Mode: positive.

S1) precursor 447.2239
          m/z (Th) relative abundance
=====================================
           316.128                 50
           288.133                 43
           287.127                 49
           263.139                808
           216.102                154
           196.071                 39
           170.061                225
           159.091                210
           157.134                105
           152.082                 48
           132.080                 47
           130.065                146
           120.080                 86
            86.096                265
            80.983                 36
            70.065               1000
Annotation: Ion formula probably C22H31N4O6+. Confidence 0.51. Eluted at 289 s.
Peak formulas, by exact mass: 70.065 C4H8N+; 86.096 C5H12N+; 120.080 C8H10N+; 130.065 C9H8N+; 132.080 C9H10N+; 152.082 C7H10N3O+; 157.134 C8H17N2O+; 159.091 C10H11N2+; 170.061 C11H8NO+; 216.102 C13H14NO2+; 263.139 C14H19N2O3+; 287.127 C17H19O4+; 288.133 C15H18N3O3+; 316.128 C16H18N3O4+
Possible structures for C22H30N4O6 [M+H]+ (probability): O=C(O)C(Cc1ccccc1)NC(=O)C1CCCN1C(=O)C(CO)NC(=O)C1CCCN1 (in silico), p=0.13; other, p=0.87

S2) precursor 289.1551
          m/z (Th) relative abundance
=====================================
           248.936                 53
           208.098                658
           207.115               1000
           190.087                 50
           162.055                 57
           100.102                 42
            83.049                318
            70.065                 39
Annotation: Ion C16H21N2O3+, likely [M+H]+ of C16H20N2O3; structure open. Eluted at 297 s.

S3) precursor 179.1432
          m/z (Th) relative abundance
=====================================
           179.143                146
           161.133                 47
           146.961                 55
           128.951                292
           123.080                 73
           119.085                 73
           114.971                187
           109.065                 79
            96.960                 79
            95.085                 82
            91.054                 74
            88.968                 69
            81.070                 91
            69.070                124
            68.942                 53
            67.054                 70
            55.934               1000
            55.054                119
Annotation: Ion C12H19O+, likely [M+H]+ of C12H18O; structure open. Much of the strong signal is not assigned to this ion. Eluted at 304 s.

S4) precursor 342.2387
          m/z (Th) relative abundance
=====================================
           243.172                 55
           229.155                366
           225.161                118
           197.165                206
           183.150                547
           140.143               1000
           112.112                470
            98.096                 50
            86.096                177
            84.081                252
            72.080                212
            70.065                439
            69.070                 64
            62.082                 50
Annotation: Ion C17H32N3O4+, likely [M+H]+ of C17H31N3O4; structure open. Confidence 0.83. Eluted at 279 s.
Peak formulas, by exact mass: 69.070 C5H9+; 70.065 C4H8N+; 72.080 C4H10N+; 84.081 C5H10N+; 86.096 C5H12N+; 98.096 C6H12N+; 112.112 C7H14N+; 140.143 C9H18N+; 183.150 C10H19N2O+; 197.165 C11H21N2O+; 229.155 C11H21N2O3+

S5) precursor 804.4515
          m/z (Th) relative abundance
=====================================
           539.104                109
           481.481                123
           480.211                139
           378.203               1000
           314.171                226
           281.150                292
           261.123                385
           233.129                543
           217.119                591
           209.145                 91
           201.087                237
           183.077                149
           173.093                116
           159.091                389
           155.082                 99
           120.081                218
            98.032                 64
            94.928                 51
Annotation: Fragments with one fitting formula: 159.091 C10H11N2+, 120.081 C8H10N+. Possible markers: 159.091 (tryptophan immonium), 120.081 (phenylalanine immonium). Eluted at 326 s.

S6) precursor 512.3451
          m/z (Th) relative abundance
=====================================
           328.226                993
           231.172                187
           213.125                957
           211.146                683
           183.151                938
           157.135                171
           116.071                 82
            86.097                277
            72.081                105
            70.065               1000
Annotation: Ion formula probably C25H46N5O6+. This spectrum alone may not be enough to confirm it. Eluted at 287 s.

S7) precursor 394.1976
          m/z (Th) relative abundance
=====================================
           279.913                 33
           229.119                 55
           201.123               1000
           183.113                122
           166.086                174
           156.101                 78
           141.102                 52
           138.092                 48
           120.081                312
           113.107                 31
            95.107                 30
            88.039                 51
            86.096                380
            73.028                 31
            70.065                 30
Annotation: [M+H]+ of C19H27N3O6; a weak lead is Asp-Ile-Phe, CCC(C)C(NC(=O)C(N)CC(=O)O)C(=O)NC(Cc1ccccc1)C(=O)O or something close to it. Class: Polypeptides. Confidence 0.52. Eluted at 275 s.
Peak formulas, by exact mass: 86.096 C5H12N+; 88.039 C3H6NO2+; 120.081 C8H10N+; 138.092 C8H12NO+; 141.102 C7H13N2O+; 156.101 C8H14NO2+; 166.086 C9H12NO2+; 183.113 C9H15N2O2+; 201.123 C9H17N2O3+
Possible structures for C19H27N3O6 [M+H]+ (probability): Asp-Ile-Phe, CCC(C)C(NC(=O)C(N)CC(=O)O)C(=O)NC(Cc1ccccc1)C(=O)O, p=0.52; Asp-Leu-Phe, CC(C)CC(NC(=O)C(N)CC(=O)O)C(=O)NC(Cc1ccccc1)C(=O)O, p=0.07; other, p=0.41

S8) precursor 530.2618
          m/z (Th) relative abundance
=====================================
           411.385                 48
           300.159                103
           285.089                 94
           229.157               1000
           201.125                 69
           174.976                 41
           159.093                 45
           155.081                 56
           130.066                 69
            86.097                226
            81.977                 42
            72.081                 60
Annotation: Fragments with one fitting formula: 86.097 C5H12N+, 72.081 C4H10N+. Possible markers: 86.097 (leucine or isoleucine immonium). Eluted at 275 s.

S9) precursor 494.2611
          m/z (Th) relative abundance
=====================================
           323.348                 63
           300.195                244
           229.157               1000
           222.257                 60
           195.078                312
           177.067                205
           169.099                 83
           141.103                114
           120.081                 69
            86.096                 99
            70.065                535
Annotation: Fragments with one fitting formula: 141.103 C7H13N2O+, 120.081 C8H10N+, 86.096 C5H12N+, 70.065 C4H8N+. Possible markers: 70.065 (proline immonium). Eluted at 271 s.

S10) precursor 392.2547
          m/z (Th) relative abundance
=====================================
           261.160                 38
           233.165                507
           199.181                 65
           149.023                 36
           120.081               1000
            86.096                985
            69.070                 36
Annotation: [M+H]+ of C21H33N3O4; a weak lead is Phe-Leu-Ile, CCC(C)C(NC(=O)C(CC(C)C)NC(=O)C(N)Cc1ccccc1)C(=O)O or something close to it. Class: Polypeptides. Confidence 0.52. Eluted at 305 s.
Peak formulas, by exact mass: 86.096 C5H12N+; 120.081 C8H10N+; 199.181 C11H23N2O+; 233.165 C14H21N2O+

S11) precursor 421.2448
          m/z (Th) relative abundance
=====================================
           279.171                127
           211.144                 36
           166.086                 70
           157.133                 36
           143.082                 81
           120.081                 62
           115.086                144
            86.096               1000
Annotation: Ion C21H33N4O5+, likely [M+H]+ of C21H32N4O5; structure open. Confidence 0.77. Eluted at 274 s.
Peak formulas, by exact mass: 86.096 C5H12N+; 115.086 C5H11N2O+; 120.081 C8H10N+; 143.082 C6H11N2O2+; 166.086 C9H12NO2+; 279.171 C15H23N2O3+

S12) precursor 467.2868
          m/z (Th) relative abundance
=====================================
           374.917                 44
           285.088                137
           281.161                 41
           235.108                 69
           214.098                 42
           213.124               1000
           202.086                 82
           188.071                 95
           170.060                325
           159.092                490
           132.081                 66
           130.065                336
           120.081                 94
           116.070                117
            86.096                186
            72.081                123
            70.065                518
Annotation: Ion C23H39N4O6+, likely [M+H]+ of C23H38N4O6; structure open. A better scan would help confirm this. Confidence 0.90. Eluted at 290 s.
Peak formulas, by exact mass: 70.065 C4H8N+; 72.081 C4H10N+; 86.096 C5H12N+; 116.070 C5H10NO2+; 120.081 C8H10N+; 130.065 C9H8N+; 132.081 C9H10N+; 159.092 C10H11N2+; 170.060 C11H8NO+; 188.071 C11H10NO2+; 202.086 C12H12NO2+; 213.124 C10H17N2O3+; 235.108 C12H15N2O3+; 281.161 C13H21N4O3+

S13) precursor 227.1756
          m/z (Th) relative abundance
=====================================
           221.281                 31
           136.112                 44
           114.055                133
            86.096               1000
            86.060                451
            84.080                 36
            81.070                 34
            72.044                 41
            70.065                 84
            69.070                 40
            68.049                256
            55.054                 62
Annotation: Ion C12H23N2O2+, likely [M+H]+ of C12H22N2O2; structure open. Confidence 0.89. Eluted at 291 s.
Peak formulas, by exact mass: 55.054 C4H7+; 68.049 C4H6N+; 70.065 C4H8N+; 72.044 C3H6NO+; 86.060 C4H8NO+; 86.096 C5H12N+; 114.055 C5H8NO2+; 136.112 C9H14N+ (C3H9NO2 lost)
Possible structures for C12H22N2O2 [M+H]+ (probability): Cyclo(L-leucyl-leucyl), CC(C)CC1NC(=O)C(CC(C)C)NC1=O, p=0.48; Cyclo-(Leu-Ile), CCC(C)C1N=C(O)C(CC(C)C)N=C1O, p=0.04; other, p=0.48

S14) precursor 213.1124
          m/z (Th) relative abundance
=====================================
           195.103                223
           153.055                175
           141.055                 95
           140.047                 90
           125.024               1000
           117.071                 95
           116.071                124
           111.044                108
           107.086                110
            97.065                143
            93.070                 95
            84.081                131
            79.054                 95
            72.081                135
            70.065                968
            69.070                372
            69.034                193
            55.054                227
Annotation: Fragments with one fitting formula: 141.055 C7H9O3+, 111.044 C6H7O2+, 107.086 C8H11+, 97.065 C6H9O+, 93.070 C7H9+, 84.081 C5H10N+, 79.054 C6H7+, 72.081 C4H10N+, 70.065 C4H8N+, 69.070 C5H9+, 69.034 C4H5O+, 55.054 C4H7+. Possible markers: 70.065 (proline immonium). Eluted at 288 s.

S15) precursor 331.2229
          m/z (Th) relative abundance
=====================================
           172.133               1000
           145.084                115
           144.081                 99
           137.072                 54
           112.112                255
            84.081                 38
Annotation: Ion C16H31N2O5+, likely [M+H]+ of C16H30N2O5; structure open. A better scan would help confirm this. Confidence 0.76. Eluted at 290 s.
Peak formulas, by exact mass: 112.112 C7H14N+; 137.072 C7H9N2O+; 144.081 C10H10N+; 172.133 C9H18NO2+

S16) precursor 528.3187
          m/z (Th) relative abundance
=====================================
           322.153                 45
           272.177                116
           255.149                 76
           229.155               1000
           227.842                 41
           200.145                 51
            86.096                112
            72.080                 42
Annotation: Ion formula probably C28H42N5O5+. Confidence 0.57. Eluted at 326 s.
Peak formulas, by exact mass: 72.080 C4H10N+; 86.096 C5H12N+; 229.155 C11H21N2O3+; 255.149 C16H19N2O+; 272.177 C18H24O2+•

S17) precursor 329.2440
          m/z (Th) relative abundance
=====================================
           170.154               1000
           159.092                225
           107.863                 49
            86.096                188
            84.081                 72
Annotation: Candidate ion formulas, none certain: C17H33N2O4+ 0.87. If right, neutral C17H32N2O4, [M+H]+. If C17H33N2O4+: peaks explained: 170.154 C10H20NO+, 159.092 C10H11N2+, 86.096 C5H12N+, 84.081 C5H10N+. Eluted at 303 s.

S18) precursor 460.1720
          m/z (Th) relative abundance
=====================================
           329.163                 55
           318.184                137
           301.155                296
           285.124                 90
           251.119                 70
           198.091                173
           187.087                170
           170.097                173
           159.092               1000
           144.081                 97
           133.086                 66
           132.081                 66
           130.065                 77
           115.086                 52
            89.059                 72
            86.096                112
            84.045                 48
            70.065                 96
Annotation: Candidate ion formulas, none certain: C22H26N3O8+ 0.72. If right, neutral C22H25N3O8, [M+H]+. If C22H26N3O8+: assigned ions: 301.155 C17H21N2O3+, 285.124 C16H17N2O3+, 198.091 C13H12NO+, 187.087 C11H11N2O+, 170.097 C12H12N+, 159.092 C10H11N2+, 144.081 C10H10N+, 133.086 C6H13O3+, 132.081 C9H10N+, 130.065 C9H8N+, 115.086 C5H11N2O+, 89.059 C4H9O2+, 86.096 C5H12N+, 84.045 C4H6NO+, 70.065 C4H8N+. Eluted at 285 s.

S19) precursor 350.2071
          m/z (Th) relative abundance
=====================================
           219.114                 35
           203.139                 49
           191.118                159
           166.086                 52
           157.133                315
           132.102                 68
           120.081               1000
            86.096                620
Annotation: [M+H]+ of C18H27N3O4; a weak lead is Ala-Phe-Ile, CCC(C)C(NC(=O)C(Cc1ccccc1)NC(=O)C(C)N)C(=O)O or something close to it. Confidence 0.52. Eluted at 270 s.
Peak formulas, by exact mass: 86.096 C5H12N+; 120.081 C8H10N+; 132.102 C6H14NO2+; 157.133 C8H17N2O+; 166.086 C9H12NO2+; 191.118 C11H15N2O+; 203.139 C9H19N2O3+
Possible structures for C18H27N3O4 [M+H]+ (probability): Ala-Phe-Leu, CC(C)CC(NC(=O)C(Cc1ccccc1)NC(=O)C(C)N)C(=O)O, p=0.16; Ala-Phe-Ile, CCC(C)C(NC(=O)C(Cc1ccccc1)NC(=O)C(C)N)C(=O)O, p=0.12; other, p=0.72

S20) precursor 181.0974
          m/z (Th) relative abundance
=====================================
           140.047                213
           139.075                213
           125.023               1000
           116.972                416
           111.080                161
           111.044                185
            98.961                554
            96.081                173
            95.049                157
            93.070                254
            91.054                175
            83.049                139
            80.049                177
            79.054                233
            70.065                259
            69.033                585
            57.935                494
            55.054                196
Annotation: Ion formula probably C9H13N2O2+. Confidence 0.86. Eluted at 283 s.
Peak formulas, by exact mass: 55.054 C4H7+; 69.033 C4H5O+; 70.065 C4H8N+; 79.054 C6H7+; 80.049 C5H6N+; 83.049 C5H7O+ (C4H6N2O lost); 91.054 C7H7+ (C2H6N2O2 lost); 93.070 C7H9+ (C2H4N2O2 lost); 95.049 C6H7O+ (C3H6N2O lost); 96.081 C6H10N+ (C3H3NO2 lost); 111.044 C6H7O2+ (C3H6N2 lost); 111.080 C7H11O+ (C2H2N2O lost); 139.075 C8H11O2+ (CH2N2 lost)
Possible structures for C9H14N2O3 [M+H-H2O]+ (probability): Metharbital, CCC1(CC)C(=O)NC(=O)N(C)C1=O, p=0.14; other, p=0.86

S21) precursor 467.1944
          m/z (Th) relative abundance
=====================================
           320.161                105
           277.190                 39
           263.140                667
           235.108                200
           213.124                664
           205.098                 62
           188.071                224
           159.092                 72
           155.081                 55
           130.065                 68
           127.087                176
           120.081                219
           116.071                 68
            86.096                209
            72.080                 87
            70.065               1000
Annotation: [M+H]+ of C24H26N4O6; a weak lead is NC(CC(=O)O)C(=O)NC(Cc1ccccc1)C(=O)NC(Cc1c[nH]c2ccccc12)C(=O)O or something close to it. Class: Polypeptides. Confidence 0.52. Eluted at 292 s.
Peak formulas, by exact mass: 70.065 C4H8N+; 72.080 C4H10N+; 86.096 C5H12N+; 116.071 C5H10NO2+; 120.081 C8H10N+; 127.087 C6H11N2O+; 130.065 C9H8N+; 155.081 C7H11N2O2+; 159.092 C10H11N2+; 188.071 C11H10NO2+; 205.098 C11H13N2O2+; 213.124 C10H17N2O3+; 235.108 C12H15N2O3+; 263.140 C14H19N2O3+
Possible structures for C24H26N4O6 [M+H]+ (probability): NC(CC(=O)O)C(=O)NC(Cc1ccccc1)C(=O)NC(Cc1c[nH]c2ccccc12)C(=O)O, p=0.39; NC(Cc1ccccc1)C(=O)NC(CC(=O)O)C(=O)NC(Cc1c[nH]c2ccccc12)C(=O)O, p=0.15; other, p=0.46

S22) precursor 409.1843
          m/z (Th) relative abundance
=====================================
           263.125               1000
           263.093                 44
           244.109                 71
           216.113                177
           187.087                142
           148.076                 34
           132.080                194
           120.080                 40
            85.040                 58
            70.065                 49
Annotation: Precursor loses C6H10O4 to 263.125. Fragments with one fitting formula: 132.080 C9H10N+, 85.040 C3H5N2O+. Eluted at 298 s.

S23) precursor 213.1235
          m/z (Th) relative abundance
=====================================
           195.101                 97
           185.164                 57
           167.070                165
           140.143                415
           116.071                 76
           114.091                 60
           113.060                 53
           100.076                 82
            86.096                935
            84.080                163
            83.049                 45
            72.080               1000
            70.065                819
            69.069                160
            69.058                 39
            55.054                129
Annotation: Ion C10H17N2O3+, likely [M+H]+ of C10H16N2O3; structure open. Class: Carboxylic acids and derivatives. Confidence 0.73. Eluted at 278 s.
Peak formulas, by exact mass: 55.054 C4H7+; 69.069 C5H9+; 70.065 C4H8N+; 72.080 C4H10N+; 83.049 C5H7O+; 84.080 C5H10N+; 86.096 C5H12N+; 100.076 C5H10NO+; 113.060 C6H9O2+; 114.091 C6H12NO+ (C4H5NO2 lost); 116.071 C5H10NO2+ (C5H7NO lost); 167.070 C9H11O3+ (CH6N2 lost)
Possible structures for C10H16N2O3 [M+H]+ (probability): Pro-Pro, O=C(O)C1CCCN1C(=O)C1CCCN1, p=0.36; other, p=0.64

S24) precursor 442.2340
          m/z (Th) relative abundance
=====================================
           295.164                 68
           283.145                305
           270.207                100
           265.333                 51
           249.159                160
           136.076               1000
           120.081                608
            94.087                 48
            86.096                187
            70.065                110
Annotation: Ion C24H32N3O5+, likely [M+H]+ of C24H31N3O5; structure open. Confidence 0.98. Eluted at 295 s.
Peak formulas, by exact mass: 70.065 C4H8N+; 86.096 C5H12N+; 120.081 C8H10N+; 136.076 C8H10NO+; 249.159 C14H21N2O2+; 283.145 C17H19N2O2+; 295.164 C15H23N2O4+
Possible structures for C24H31N3O5 [M+H]+ (probability): Tyr-Phe-Leu, CC(C)CC(NC(=O)C(Cc1ccccc1)NC(=O)C(N)Cc1ccc(O)cc1)C(=O)O, p=0.09; Phe-Tyr-Leu, CC(C)CC(NC(=O)C(Cc1ccc(O)cc1)NC(=O)C(N)Cc1ccccc1)C(=O)O, p=0.08; Phe-Tyr-Ile, CCC(C)C(NC(=O)C(Cc1ccc(O)cc1)NC(=O)C(N)Cc1ccccc1)C(=O)O, p=0.06; Tyr-Phe-Ile, CCC(C)C(NC(=O)C(Cc1ccccc1)NC(=O)C(N)Cc1ccc(O)cc1)C(=O)O, p=0.04; other, p=0.73

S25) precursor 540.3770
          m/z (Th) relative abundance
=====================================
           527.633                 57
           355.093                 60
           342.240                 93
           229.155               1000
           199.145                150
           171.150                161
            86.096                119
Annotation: Ion C27H50N5O6+, likely [M+H]+ of C27H49N5O6; structure open. Confidence 0.87. Eluted at 315 s.
Peak formulas, by exact mass: 86.096 C5H12N+; 171.150 C9H19N2O+; 199.145 C10H19N2O2+; 229.155 C11H21N2O3+

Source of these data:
Organism or sample type: Amycolatopsis japonicum
Instrument: Orbitrap ID-X
Preparation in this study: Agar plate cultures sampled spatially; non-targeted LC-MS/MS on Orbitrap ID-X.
Run details: setting: agar plate
Study: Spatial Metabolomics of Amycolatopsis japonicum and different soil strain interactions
